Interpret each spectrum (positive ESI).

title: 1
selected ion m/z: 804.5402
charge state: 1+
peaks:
46.0651  6 C2H8N+
107.0849  8 C8H11+
121.1004  7 C9H13+
124.9972  7
146.9793  100
184.0705  73 C5H15NO4P+
266.2568  7
313.2687  9 C19H37O3+
489.2263  7
599.4955  15
602.5197  7
621.4754  52
622.4788  17
623.4917  28
745.4694  8 C43H70O8P+
747.4840  14 C43H72O8P+
782.5543  9
804.5395  85
Annotation: Ion formula probably C46H79NO8P+. Class: Glycerophospholipids. Observed at 18.0 min. Collision energy 20.

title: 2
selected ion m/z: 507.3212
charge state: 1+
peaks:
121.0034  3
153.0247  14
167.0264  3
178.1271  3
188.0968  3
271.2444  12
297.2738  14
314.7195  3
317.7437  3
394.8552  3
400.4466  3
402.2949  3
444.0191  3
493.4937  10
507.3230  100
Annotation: Candidate ion formulas, none certain: C28H47N2O4S+, score 0.09. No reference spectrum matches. Observed at 18.0 min. Collision energy 20.

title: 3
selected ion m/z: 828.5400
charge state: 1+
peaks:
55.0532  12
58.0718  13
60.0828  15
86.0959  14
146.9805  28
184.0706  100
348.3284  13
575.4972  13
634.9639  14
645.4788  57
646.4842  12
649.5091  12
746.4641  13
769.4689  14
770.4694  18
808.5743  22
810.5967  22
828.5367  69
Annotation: Neutral losses: C3H9N to 769.4689. Fragments with one fitting formula: 86.0959 C5H12N+, 55.0532 C4H7+. No confident formula. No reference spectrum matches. Observed at 18.0 min. Collision energy 20.

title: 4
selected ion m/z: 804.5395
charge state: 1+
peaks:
59.0593  6
86.0975  15 C5H12N+
146.9799  58
184.0711  35 C5H15NO4P+
206.0506  7
207.2067  5
308.2649  5
313.2674  8
491.2444  7
547.2780  6 C30H44O7P+
601.5052  13
621.4769  20
622.4788  12
623.4927  15
624.5010  11
745.4603  7
782.5505  6
804.5400  100
Annotation: Ion formula probably C46H79NO8P+. This scan alone may not settle the call. Observed at 18.0 min. Collision energy 20.

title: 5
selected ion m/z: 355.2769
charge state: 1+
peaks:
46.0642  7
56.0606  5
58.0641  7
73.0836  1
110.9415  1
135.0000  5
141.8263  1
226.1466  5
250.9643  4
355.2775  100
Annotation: Fragments with one fitting formula: 58.0641 C3H8N+, 46.0642 C2H8N+. Candidate ion formulas, none certain: C20H39N2OS+, score 0.50. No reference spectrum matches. Observed at 18.0 min. Collision energy 20.

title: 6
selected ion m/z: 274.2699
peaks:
41.0388  43 C3H5+
41.9582  8
57.0701  100 C4H9+
61.0395  49
71.0856  40 C5H11+
97.8688  8
99.0447  8
128.8908  8
145.0756  30
145.0983  54
198.8031  8
234.1453  8
237.9825  8
241.2548  8
248.7507  8
274.2729  97 precursor
Annotation: Ion formula C16H36NO2+; adduct and structure open. This scan alone may not settle the call. Observed at 18.1 min. Collision energy 20.

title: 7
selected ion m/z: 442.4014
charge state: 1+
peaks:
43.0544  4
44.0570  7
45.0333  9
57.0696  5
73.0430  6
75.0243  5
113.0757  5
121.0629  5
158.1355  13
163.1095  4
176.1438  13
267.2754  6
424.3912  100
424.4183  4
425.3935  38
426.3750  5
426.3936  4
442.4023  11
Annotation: Neutral losses: H2O to 424.3912. Fragments with one fitting formula: 45.0333 C2H5O+. No confident formula. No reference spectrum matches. Observed at 18.1 min. Collision energy 20.

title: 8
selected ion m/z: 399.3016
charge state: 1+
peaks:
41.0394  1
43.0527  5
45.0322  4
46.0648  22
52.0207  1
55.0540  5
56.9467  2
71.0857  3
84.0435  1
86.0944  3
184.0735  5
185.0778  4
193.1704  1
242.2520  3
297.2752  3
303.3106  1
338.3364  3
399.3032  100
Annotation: Fragments with one fitting formula: 86.0944 C5H12N+, 71.0857 C5H11+, 55.0540 C4H7+, 46.0648 C2H8N+, 45.0322 C2H5O+, 43.0527 C3H7+, 41.0394 C3H5+. No confident formula. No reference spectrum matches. Observed at 18.1 min. Collision energy 20.

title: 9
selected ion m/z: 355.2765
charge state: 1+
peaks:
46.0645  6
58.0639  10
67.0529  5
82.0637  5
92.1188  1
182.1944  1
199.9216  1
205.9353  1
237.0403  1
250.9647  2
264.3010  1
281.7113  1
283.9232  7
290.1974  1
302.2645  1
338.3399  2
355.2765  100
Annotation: Fragments with one fitting formula: 58.0639 C3H8N+, 46.0645 C2H8N+. No confident formula. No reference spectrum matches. Observed at 18.1 min. Collision energy 20.

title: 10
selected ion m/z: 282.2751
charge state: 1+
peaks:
41.0457  22
43.0546  52 C3H7+
44.0136  21 CH2NO+
45.0324  100 C2H5O+
55.0567  30
57.0687  90 C4H9+
60.0807  28 C3H10N+
69.0682  62 C5H9+
71.0845  33 C5H11+
81.0677  25 C6H9+
85.0999  22 C6H13+
93.0659  20
100.0718  23
128.1046  24 C7H14NO+
137.1302  25 C10H17+
167.1786  18 C12H23+
247.2385  15 C18H31+
265.2453  22
Annotation: Ion formula probably C18H36NO+. Observed at 18.1 min. Collision energy 20.

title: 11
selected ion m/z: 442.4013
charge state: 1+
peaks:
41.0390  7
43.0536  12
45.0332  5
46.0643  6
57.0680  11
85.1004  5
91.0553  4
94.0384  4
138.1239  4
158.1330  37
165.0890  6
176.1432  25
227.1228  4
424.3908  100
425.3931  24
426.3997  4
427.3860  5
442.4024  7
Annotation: Neutral losses: H2O to 424.3908. Fragments with one fitting formula: 57.0680 C4H9+, 46.0643 C2H8N+, 43.0536 C3H7+, 41.0390 C3H5+. No confident formula. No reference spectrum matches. Observed at 18.1 min. Collision energy 20.

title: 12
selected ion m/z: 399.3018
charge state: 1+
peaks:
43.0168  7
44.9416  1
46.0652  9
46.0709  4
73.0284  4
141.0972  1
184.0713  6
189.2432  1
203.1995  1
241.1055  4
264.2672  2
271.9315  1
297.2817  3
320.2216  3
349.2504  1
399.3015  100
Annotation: Fragments with one fitting formula: 73.0284 C3H5O2+, 46.0652 C2H8N+, 43.0168 C2H3O+. No confident formula. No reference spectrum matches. Observed at 18.1 min. Collision energy 20.

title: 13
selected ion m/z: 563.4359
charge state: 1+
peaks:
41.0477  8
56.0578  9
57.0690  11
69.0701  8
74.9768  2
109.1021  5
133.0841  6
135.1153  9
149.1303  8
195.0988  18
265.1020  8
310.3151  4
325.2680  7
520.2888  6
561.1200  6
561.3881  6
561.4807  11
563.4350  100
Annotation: Fragments with one fitting formula: 109.1021 C8H13+, 69.0701 C5H9+, 57.0690 C4H9+. No confident formula. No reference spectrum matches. Observed at 18.1 min. Collision energy 20.

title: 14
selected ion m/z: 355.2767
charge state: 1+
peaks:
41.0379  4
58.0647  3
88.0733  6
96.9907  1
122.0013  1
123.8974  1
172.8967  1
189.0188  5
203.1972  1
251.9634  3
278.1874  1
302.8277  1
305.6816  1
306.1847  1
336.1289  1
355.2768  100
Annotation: Fragments with one fitting formula: 58.0647 C3H8N+, 41.0379 C3H5+. No confident formula. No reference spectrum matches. Observed at 18.1 min. Collision energy 20.

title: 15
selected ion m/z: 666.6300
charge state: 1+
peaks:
43.0526  15 C3H7+
57.0686  38 C4H9+
74.0965  13
83.0813  13
109.1013  12 C8H13+
129.9854  9
280.2355  10
283.2619  11 C18H35O2+
297.2747  54 C19H37O2+
298.2792  13
311.2885  10
325.3064  67 C21H41O2+
326.3093  36
327.3130  10
370.3503  21
394.0997  10
664.9326  11
666.6293  100 precursor
Annotation: Ion formula probably C42H84NO4+. This scan alone may not settle the call. Observed at 18.1 min. Collision energy 20.

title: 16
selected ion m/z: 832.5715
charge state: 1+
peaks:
146.9790  100
184.0688  29
341.2978  15
369.3518  16 C27H45+
526.3153  19
647.4688  12
648.5547  13
649.5092  78
650.5058  20
650.5726  12
692.2288  12
764.5403  14
773.4890  16
776.5614  11
776.5847  16
804.5305  13
830.5516  45
832.5681  98
Annotation: Ion formula probably C46H84NNaO8P+. This scan alone may not settle the call. Observed at 18.1 min. Collision energy 20.

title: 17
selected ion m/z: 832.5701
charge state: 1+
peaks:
146.9799  100 C2H5NaO4P+
147.0761  17 C8H12NaO+
184.0710  26
542.4798  14
627.5259  16
628.5278  27
629.5468  19
647.4882  17
649.5055  63
650.5029  18
651.5215  24
651.5820  22
652.5927  31
677.5322  13
774.5671  14
793.5663  13
830.5521  40
832.5710  73 precursor
Annotation: Ion formula probably C46H84NNaO8P+. This scan alone may not settle the call. Observed at 18.1 min. Collision energy 20.

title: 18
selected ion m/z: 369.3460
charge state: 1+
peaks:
42.9991  24
43.0537  100 C3H7+
45.0143  52
55.0530  80 C4H7+
57.0687  50 C4H9+
61.0380  54
71.0850  23 C5H11+
89.0595  32
105.0654  28
121.1005  28 C9H13+
134.9999  29
147.1123  38
189.1615  62 C14H21+
227.1255  25
233.2241  35 C17H29+
260.2438  31
313.2848  24 C23H37+
369.3488  44 precursor
Annotation: Ion formula probably C27H45+. Possibly formed in the source. Observed at 18.1 min. Collision energy 20.

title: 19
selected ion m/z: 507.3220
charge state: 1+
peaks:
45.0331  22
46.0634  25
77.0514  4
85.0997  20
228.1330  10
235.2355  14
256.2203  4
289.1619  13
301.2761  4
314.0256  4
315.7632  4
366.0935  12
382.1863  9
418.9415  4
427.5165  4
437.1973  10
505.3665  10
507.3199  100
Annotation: Fragments with one fitting formula: 85.0997 C6H13+, 46.0634 C2H8N+, 45.0331 C2H5O+. No confident formula. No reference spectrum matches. Observed at 18.1 min. Collision energy 20.

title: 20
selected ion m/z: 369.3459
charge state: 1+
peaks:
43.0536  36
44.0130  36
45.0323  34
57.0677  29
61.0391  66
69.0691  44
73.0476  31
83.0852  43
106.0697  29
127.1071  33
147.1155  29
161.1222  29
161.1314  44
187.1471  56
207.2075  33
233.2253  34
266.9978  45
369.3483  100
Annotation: Fragments with one fitting formula: 83.0852 C6H11+, 69.0691 C5H9+, 57.0677 C4H9+, 45.0323 C2H5O+, 43.0536 C3H7+. No confident formula. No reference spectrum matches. Observed at 18.1 min. Collision energy 20.

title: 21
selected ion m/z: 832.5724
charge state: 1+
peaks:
60.0792  9 C3H10N+
86.0959  14 C5H12N+
146.9798  25 C2H5NaO4P+
184.0691  47
564.4421  9
623.4899  13
647.4948  12
649.5045  60
650.5149  30
650.5723  10
651.5138  16
652.5934  24
666.4748  11
773.5008  16 C43H75NaO8P+
774.5023  11 C42H74NNaO8P+
776.5709  14
830.5544  11
832.5724  100 precursor
Annotation: Ion formula probably C46H84NNaO8P+. This scan alone may not settle the call. Observed at 18.1 min. Collision energy 20.

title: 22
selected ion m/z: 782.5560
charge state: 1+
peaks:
86.0954  3
124.9979  3
146.9796  14 C2H5NaO4P+
184.0706  100
185.0723  4
186.0747  2
265.2511  3
575.5026  2
576.4962  3
577.5074  4
578.5194  3
597.4714  4
598.4822  2
599.4913  7
753.5782  2
780.5406  10
782.5576  32 precursor
Annotation: Ion formula probably C42H82NNaO8P+. Class: Glycerophospholipids. This ion alone may not settle the call. Observed at 18.1 min. Collision energy 20.

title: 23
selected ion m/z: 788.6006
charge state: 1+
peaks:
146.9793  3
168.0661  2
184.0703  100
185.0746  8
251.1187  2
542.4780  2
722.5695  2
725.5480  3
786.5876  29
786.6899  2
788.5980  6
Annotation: Ion formula probably C44H85NO8P+. The selected precursor is its M+2 isotope peak. Observed at 18.1 min. Collision energy 20.

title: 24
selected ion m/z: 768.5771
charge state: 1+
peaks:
57.0697  12 C4H9+
86.0935  13
146.9814  19
147.0028  10 CH8O6P+
147.0417  8 C9H7O2+
184.0706  100 C5H15NO4P+
185.0660  9
193.0811  8
542.4917  11 C36H64NO2+
563.5022  11 C36H67O4+
625.5170  11
701.5519  10
725.5545  13
726.5568  9
750.5147  12
754.5800  9
766.5610  19
768.5874  34 precursor
Annotation: Ion formula probably C44H83NO7P+. Observed at 18.1 min. Collision energy 20.

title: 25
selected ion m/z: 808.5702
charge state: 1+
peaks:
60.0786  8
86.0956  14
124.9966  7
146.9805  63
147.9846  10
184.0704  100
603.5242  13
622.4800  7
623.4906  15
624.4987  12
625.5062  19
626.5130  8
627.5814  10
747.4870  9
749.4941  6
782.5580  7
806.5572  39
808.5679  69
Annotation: Fragments with one fitting formula: 86.0956 C5H12N+, 60.0786 C3H10N+. No confident formula. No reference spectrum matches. Observed at 18.1 min. Collision energy 20.

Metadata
Source: Homo sapiens
Instrument: Bruker TIMS tof MS
Study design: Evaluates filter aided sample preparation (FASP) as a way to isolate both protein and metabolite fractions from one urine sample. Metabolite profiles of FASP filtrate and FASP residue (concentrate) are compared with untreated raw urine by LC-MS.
Sample metadata: extract: FASP filtrate; material: urine; sample source: Urine; factor: Metabolite peak Area
Dataset: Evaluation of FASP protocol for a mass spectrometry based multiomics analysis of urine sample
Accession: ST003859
